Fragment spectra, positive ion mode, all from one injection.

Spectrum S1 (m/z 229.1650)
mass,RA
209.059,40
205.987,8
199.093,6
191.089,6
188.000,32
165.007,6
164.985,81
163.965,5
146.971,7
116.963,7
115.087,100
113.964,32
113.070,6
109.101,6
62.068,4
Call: Composition C10H21N4O2+; not identified further. A better scan would help confirm this. Observed at 352 s.

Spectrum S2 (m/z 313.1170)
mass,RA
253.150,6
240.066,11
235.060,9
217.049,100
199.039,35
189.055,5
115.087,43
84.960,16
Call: Candidate ion formulas, none certain: C17H17N2O4+ (score 0.58, explains 72%). The first would be C17H16N2O4 as [M+H]+. Assuming C17H17N2O4+: fragment formulas: 240.066 C14H10NO3+, 217.049 C12H9O4+, 199.039 C12H7O3+, 189.055 C11H9O3+, 115.087 C5H11N2O+. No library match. Observed at 353 s.

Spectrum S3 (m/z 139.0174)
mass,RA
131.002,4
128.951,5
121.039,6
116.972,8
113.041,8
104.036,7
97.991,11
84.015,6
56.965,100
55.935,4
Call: Likely calcium adduct ion: CaC4H7N2O+. Confidence 0.92. Observed at 354 s.

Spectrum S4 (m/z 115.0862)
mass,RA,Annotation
115.087,100,precursor
87.092,14,C4H11N2+
58.065,21,C3H8N+
56.050,3,C3H6N+
Call: [M+H]+ of C5H10N2O; best candidate, uncertain: 1,3-Dimethyl-2-imidazolidinone, CN1CCN(C)C1=O. Confidence 0.68. Observed at 355 s.
Possible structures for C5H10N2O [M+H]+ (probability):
- 0.68 1,3-Dimethyl-2-imidazolidinone, CN1CCN(C)C1=O
- 0.07 1-methylpiperazin-2-one, CN1CCNCC1=O
- 0.25 something else

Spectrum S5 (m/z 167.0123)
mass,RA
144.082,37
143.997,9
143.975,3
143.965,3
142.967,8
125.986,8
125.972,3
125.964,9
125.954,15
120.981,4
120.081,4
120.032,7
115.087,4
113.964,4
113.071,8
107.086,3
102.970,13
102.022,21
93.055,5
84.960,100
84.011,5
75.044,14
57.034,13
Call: Likely calcium adduct ion: CaC5H7N2O2+. Confidence 0.60. Observed at 355 s.

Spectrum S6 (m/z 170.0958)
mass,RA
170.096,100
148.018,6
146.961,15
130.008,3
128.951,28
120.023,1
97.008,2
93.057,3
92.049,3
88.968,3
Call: Ion formula probably C12H12N+. Observed at 355 s.

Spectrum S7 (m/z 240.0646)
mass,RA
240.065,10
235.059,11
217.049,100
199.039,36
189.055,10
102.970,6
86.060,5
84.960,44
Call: Likely calcium adduct ion: CaC8H14N3O3+. Confidence 0.84. Observed at 356 s.

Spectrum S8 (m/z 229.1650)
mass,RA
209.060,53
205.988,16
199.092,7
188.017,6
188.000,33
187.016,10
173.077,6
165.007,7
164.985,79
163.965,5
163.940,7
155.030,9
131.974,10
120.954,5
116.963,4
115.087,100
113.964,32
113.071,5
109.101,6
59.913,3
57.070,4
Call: Composition C10H21N4O2+; not identified further. A better scan would help confirm this. Some main peaks are unassigned, so the spectrum may be mixed. Observed at 357 s.

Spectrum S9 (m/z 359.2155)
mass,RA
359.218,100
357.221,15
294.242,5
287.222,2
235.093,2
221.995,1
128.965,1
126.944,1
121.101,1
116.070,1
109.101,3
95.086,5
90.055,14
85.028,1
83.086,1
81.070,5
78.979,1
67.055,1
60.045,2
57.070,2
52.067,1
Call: Small ions: 121.101 C9H13+, 116.070 C5H10NO2+, 109.101 C8H13+, 95.086 C7H11+, 90.055 C3H8NO2+, 85.028 C4H5O2+, 83.086 C6H11+, 81.070 C6H9+, 67.055 C5H7+, 60.045 C2H6NO+, 57.070 C4H9+. No confident formula. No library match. Observed at 359 s.

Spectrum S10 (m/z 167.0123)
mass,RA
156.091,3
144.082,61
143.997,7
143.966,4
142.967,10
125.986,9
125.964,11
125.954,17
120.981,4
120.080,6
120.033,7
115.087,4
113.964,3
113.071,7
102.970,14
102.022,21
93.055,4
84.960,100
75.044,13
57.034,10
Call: Likely calcium adduct ion: CaC5H7N2O2+. Confidence 0.60. Observed at 361 s.

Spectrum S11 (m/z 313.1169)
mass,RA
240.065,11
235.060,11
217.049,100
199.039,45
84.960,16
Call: Candidate ion formulas, none certain: C17H17N2O4+ (score 0.88, explains 71%). The first would be C17H16N2O4 as [M+H]+. Assuming C17H17N2O4+: fragments: 240.065 C14H10NO3+, 217.049 C12H9O4+, 199.039 C12H7O3+. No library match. Observed at 362 s.

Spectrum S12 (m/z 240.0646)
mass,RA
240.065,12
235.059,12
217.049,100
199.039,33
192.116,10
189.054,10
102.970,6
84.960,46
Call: Likely calcium adduct ion: CaC8H14N3O3+. Confidence 0.84. Observed at 362 s.

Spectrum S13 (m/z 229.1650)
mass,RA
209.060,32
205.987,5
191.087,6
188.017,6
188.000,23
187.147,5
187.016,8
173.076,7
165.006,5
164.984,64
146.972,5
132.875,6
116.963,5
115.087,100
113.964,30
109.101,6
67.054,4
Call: Composition C10H21N4O2+; not identified further. A better scan would help confirm this. Observed at 362 s.

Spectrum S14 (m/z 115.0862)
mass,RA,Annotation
115.087,100,precursor
87.092,14,C4H11N2+
58.065,22,C3H8N+
56.050,3,C3H6N+
Call: [M+H]+ of C5H10N2O; best candidate, uncertain: 1,3-Dimethyl-2-imidazolidinone, CN1CCN(C)C1=O. Confidence 0.68. Observed at 365 s.
Possible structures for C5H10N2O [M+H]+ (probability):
- 0.68 1,3-Dimethyl-2-imidazolidinone, CN1CCN(C)C1=O
- 0.07 1-methylpiperazin-2-one, CN1CCNCC1=O
- 0.25 something else

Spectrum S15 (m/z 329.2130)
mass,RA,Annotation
329.213,18,precursor
311.203,100,C18H31O2S+
293.192,56,C18H29OS+
285.188,20,C16H29O2S+
277.216,20,C18H29O2+
255.141,16,C14H23O2S+
237.131,14,
227.109,36,C12H19O2S+
211.115,11,C12H19OS+
183.120,17,C11H19S+
155.089,23,C9H15S+
141.073,15,C8H13S+
135.117,78,C10H15+
133.101,16,C10H13+
131.089,31,C7H15S+
129.073,33,C7H13S+
127.057,15,C7H11S+
125.042,12,C7H9S+
121.101,24,C9H13+
119.085,12,C9H11+
115.087,11,
111.026,11,C6H7S+
109.101,29,C8H13+
107.086,26,C8H11+
98.984,44,
97.101,23,C7H13+
97.011,11,C5H5S+
95.085,27,C7H11+
93.070,27,C7H9+
87.026,30,C4H7S+
83.085,14,C6H11+
81.070,23,C6H9+
79.054,12,C6H7+
69.070,12,C5H9+
67.054,22,C5H7+
55.055,18,C4H7+
Call: Ion formula probably C18H33O3S+. Confidence 0.76. Observed at 366 s.

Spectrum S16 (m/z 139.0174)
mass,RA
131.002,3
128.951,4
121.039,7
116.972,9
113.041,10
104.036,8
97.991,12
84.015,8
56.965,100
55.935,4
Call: Likely calcium adduct ion: CaC4H7N2O+. Confidence 0.92. Observed at 367 s.

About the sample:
Sample origin: Ursus arctos
Mass spectrometer: Q Exactive
Run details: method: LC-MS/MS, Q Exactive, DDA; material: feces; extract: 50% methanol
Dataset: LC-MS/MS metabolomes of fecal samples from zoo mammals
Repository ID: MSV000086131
